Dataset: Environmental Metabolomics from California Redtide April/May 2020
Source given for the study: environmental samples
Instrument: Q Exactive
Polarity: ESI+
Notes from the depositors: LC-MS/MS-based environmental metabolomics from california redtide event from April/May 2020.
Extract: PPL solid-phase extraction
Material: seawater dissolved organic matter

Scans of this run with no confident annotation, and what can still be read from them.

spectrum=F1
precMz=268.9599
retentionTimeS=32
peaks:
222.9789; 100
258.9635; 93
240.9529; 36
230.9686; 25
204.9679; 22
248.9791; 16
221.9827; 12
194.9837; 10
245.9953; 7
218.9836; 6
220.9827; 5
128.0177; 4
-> Reads as inorganic or metal-containing ion.

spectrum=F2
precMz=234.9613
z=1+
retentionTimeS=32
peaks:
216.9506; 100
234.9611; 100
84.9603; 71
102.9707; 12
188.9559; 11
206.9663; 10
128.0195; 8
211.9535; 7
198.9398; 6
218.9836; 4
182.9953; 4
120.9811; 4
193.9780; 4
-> Reads as inorganic or metal-containing ion.

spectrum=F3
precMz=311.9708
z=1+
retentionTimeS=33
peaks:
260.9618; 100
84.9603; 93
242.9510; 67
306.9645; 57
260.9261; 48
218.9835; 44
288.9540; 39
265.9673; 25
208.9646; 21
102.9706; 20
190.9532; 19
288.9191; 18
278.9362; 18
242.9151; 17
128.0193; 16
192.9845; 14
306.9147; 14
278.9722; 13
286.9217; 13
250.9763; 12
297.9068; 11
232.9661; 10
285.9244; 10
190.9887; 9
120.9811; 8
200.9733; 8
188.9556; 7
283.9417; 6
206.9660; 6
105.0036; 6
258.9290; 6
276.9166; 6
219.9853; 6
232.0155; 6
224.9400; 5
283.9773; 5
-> Reads as inorganic or metal-containing ion.

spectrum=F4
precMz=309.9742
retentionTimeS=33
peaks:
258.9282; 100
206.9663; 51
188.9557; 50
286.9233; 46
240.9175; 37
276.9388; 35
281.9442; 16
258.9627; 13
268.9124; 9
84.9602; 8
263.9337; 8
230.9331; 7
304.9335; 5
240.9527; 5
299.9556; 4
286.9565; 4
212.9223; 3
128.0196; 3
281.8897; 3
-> Reads as inorganic or metal-containing ion.

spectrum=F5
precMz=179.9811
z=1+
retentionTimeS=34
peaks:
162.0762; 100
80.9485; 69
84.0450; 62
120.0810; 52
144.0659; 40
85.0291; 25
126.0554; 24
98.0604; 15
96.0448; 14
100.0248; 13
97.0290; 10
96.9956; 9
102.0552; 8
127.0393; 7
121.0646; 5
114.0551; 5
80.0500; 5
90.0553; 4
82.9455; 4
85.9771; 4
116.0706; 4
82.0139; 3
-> Losses from the precursor: SO3 to 100.0248.

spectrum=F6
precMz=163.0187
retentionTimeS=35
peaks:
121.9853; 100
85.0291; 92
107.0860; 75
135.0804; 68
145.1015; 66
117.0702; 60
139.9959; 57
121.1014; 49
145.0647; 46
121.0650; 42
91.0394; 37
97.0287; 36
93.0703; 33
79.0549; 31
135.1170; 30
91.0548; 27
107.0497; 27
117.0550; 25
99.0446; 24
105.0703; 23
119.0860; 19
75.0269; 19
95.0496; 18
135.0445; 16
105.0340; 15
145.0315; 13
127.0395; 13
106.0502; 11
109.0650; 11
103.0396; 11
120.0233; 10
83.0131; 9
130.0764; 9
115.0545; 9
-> By mass alone: 103.0396 C4H7O3+, 85.0291 C4H5O2+, 83.0131 C4H3O2+.

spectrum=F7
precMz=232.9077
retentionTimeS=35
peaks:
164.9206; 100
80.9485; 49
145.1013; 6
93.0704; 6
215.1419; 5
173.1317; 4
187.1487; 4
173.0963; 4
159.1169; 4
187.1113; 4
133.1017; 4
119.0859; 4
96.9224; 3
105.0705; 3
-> Not annotated.

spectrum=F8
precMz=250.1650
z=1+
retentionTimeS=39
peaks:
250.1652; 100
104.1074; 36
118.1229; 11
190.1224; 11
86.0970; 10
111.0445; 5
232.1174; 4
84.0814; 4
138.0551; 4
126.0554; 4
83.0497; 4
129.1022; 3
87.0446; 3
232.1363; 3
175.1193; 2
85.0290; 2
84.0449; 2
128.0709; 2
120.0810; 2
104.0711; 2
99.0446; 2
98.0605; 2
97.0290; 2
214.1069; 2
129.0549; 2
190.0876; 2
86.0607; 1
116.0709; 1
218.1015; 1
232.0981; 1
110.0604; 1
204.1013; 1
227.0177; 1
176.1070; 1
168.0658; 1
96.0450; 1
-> Losses from the precursor: C5H8O4 to 118.1229, C6H10O4 to 104.1074. By mass alone: 129.1022 C6H13N2O+, 118.1229 C6H16NO+, 104.1074 C5H14NO+, 104.0711 C4H10NO2+, 87.0446 C4H7O2+, 86.0970 C5H12N+, 84.0814 C5H10N+.

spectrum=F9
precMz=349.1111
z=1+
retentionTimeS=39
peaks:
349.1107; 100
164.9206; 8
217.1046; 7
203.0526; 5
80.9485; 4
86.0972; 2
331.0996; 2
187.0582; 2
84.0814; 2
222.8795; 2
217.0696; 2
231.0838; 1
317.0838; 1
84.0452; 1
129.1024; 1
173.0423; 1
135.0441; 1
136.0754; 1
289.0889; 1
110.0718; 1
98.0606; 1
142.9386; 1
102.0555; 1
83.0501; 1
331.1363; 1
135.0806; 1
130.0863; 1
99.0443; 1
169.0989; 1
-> Losses from the precursor: C5H8O4 to 217.0696, C6H10O4 to 203.0526, C6H10O5 to 187.0582. By mass alone: 130.0863 C6H12NO2+, 129.1024 C6H13N2O+, 110.0718 C5H8N3+, 102.0555 C4H8NO2+, 99.0443 C5H7O2+, 98.0606 C5H8NO+, 84.0814 C5H10N+.

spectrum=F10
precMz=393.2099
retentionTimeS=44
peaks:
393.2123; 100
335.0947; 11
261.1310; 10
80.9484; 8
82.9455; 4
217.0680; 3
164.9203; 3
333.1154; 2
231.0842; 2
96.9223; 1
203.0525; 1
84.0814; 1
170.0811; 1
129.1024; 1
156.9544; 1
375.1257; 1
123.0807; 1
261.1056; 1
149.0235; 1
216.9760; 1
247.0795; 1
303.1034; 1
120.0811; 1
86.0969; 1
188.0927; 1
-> By mass alone: 170.0811 C8H12NO3+, 129.1024 C6H13N2O+, 120.0811 C8H10N+, 86.0969 C5H12N+, 84.0814 C5H10N+.

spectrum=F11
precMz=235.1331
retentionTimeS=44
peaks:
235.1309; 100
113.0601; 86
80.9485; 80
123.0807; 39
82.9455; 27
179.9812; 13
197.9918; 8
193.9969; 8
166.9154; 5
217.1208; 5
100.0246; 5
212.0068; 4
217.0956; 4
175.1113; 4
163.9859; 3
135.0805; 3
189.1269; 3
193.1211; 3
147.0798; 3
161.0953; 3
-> By mass alone: 113.0601 C6H9O2+.

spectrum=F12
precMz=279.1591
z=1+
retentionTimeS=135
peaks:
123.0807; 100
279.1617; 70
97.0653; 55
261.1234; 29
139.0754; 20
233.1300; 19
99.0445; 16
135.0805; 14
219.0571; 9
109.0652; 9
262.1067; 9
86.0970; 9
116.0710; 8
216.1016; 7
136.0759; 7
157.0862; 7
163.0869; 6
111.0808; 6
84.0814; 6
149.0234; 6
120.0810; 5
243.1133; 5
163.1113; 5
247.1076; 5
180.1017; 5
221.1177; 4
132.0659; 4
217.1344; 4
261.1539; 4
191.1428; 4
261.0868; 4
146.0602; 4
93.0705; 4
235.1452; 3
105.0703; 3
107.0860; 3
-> Ranked ion formulas (unconfirmed): C16H23O4+ 0.78. If right, neutral C16H22O4, [M+H]+. If C16H23O4+: assigned ions: 221.1177 C13H17O3+, 191.1428 C13H19O+, 163.1113 C11H15O+, 157.0862 C8H13O3+, 149.0234 C8H5O3+, 139.0754 C8H11O2+, 111.0808 C7H11O+, 109.0652 C7H9O+, 99.0445 C5H7O2+, 97.0653 C6H9O+.

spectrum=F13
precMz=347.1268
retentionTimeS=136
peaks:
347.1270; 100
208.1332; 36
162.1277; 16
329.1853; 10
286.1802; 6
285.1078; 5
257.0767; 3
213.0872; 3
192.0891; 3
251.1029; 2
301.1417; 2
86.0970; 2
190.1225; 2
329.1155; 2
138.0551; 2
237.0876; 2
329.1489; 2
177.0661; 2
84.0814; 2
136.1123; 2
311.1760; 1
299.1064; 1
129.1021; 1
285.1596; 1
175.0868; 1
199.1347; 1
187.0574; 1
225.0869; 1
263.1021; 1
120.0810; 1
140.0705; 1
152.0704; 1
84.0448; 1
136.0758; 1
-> Ranked ion formulas (unconfirmed): C14H23N2O6S+ 0.70; C17H20ClN4O2+ 0.29. If right, neutral C14H22N2O6S, [M+H]+. If C14H23N2O6S+: main product ions: 299.1064 C13H19N2O4S+, 285.1078 C12H17N2O6+, 257.0767 C10H13N2O6+, 251.1029 C12H15N2O4+, 237.0876 C11H13N2O4+, 213.0872 C9H13N2O4+, 208.1332 C12H18NO2+, 190.1225 C12H16NO+, 177.0661 C9H9N2O2+, 162.1277 C11H16N+, 138.0551 C7H8NO2+, 136.1123 C9H14N+, 86.0970 C5H12N+, 84.0814 C5H10N+.

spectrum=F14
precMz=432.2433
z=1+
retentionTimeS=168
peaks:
89.0603; 100 = C4H9O2+
283.1751; 81 = C12H27O7+
133.0861; 69
177.1122; 19 = C8H17O4+
239.1489; 9 = C10H23O6+
86.0970; 6
104.1075; 6
415.2538; 5
195.1231; 4
397.1091; 3
379.0974; 3
87.0446; 3
351.1067; 3
-> Tentative composition C17H38NO11+.
Candidates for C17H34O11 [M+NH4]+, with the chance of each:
OCCOCCOCCOCCOCCOCCOC1OCC(O)C(O)C1O (in silico): 0.09
O=C(O)OCCOCCOCCOCCOCCOCCOCCOCCO: 0.08
OCCOCCOCCOCCOCCOCCOC1OC(CO)C(O)C1O (in silico): 0.04
other: 0.79

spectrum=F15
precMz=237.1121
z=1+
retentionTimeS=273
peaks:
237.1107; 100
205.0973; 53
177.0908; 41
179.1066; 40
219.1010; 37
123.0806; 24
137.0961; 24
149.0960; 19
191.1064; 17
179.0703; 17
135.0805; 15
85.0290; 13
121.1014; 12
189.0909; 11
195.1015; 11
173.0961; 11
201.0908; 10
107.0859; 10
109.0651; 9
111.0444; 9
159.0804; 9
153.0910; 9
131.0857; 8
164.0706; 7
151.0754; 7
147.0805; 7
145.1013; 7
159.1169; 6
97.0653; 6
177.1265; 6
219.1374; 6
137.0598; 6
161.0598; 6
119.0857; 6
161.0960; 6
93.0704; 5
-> Losses from the precursor: H2O to 219.1010, C2H2O to 195.1015, CH2O2 to 191.1064, C2H4O2 to 177.0908. By mass alone: 173.0961 C12H13O+, 161.0960 C11H13O+, 159.1169 C12H15+, 159.0804 C11H11O+, 147.0805 C10H11O+, 145.1013 C11H13+, 131.0857 C10H11+, 119.0857 C9H11+, 111.0444 C6H7O2+, 109.0651 C7H9O+, 107.0859 C8H11+, 97.0653 C6H9O+, 93.0704 C7H9+, 85.0290 C4H5O2+.

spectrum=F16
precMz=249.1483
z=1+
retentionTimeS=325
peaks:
149.0959; 100
113.0599; 75 = C6H9O2+
135.0804; 67
119.0856; 48 = C9H11+
189.1271; 38 = C13H17O+ loss of C2H4O2
95.0495; 32 = C6H7O+
249.1482; 30 = C15H21O3+ precursor
231.1375; 26
213.1271; 23 = C15H17O+ loss of 2 H2O
137.0960; 23
147.0803; 21 = C10H11O+
123.0805; 19
203.1428; 19 = C14H19O+ loss of CH2O2
175.0752; 19 = C11H11O2+ loss of C4H10O
161.1322; 14 = C12H17+ loss of C3H4O3
165.0908; 14 = C10H13O2+ loss of C5H8O
107.0858; 13 = C8H11+
185.1322; 12 = C14H17+ loss of CH2O2 + H2O
161.0957; 12 = C11H13O+ loss of C4H8O2
203.1047; 11
151.1116; 11 = C10H15O+ loss of C5H6O2
83.0496; 10 = C5H7O+
93.0703; 10 = C7H9+
109.0650; 10 = C7H9O+
95.0859; 9 = C7H11+
111.0443; 9 = C6H7O2+
121.1012; 9
207.1376; 9 = C13H19O2+ loss of C2H2O
173.0959; 9 = C12H13O+ loss of C3H8O2
171.1166; 8 = C13H15+ loss of C2H6O3
133.1012; 8
105.0701; 8 = C8H9+
109.0286; 8 = C6H5O2+
81.0704; 8 = C6H9+
145.1010; 7 = C11H13+
147.1167; 7 = C11H15+
-> Ion C15H21O3+, likely [M+H]+ of C15H20O3; structure open.
